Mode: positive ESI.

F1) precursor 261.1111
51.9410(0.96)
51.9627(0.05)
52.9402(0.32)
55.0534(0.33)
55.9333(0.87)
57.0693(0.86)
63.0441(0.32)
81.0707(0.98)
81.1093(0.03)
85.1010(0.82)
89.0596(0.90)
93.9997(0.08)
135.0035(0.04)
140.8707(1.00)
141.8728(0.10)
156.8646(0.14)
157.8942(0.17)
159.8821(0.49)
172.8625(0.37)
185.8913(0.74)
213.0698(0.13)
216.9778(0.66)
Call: Fragments with one fitting formula: 89.0596 C4H9O2+, 85.1010 C6H13+, 63.0441 C2H7O2+, 57.0693 C4H9+, 55.0534 C4H7+. Often a marker: 89.0596 (polyethylene glycol unit); isomers are possible.

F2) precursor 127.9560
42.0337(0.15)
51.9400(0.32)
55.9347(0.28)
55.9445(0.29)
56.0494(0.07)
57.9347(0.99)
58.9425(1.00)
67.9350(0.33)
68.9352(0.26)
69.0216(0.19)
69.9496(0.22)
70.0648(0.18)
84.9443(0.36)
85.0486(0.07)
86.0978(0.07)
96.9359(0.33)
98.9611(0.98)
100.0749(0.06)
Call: Reads as inorganic or metal-containing ion. (p = 0.80).

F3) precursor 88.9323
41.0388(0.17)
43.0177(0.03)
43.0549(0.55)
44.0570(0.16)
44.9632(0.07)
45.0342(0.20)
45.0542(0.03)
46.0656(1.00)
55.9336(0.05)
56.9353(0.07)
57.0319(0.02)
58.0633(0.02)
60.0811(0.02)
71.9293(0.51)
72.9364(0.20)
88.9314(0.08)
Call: Likely iron adduct ion: FeHO2+. (p = 0.97).

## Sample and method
Species: Homo sapiens
Instrument: 6545 Q-TOF LC/MS
Study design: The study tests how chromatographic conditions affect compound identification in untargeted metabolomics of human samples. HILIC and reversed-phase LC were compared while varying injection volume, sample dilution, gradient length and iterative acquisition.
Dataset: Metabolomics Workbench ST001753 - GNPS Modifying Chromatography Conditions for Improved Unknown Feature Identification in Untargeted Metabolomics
Tags: GNPS
MassIVE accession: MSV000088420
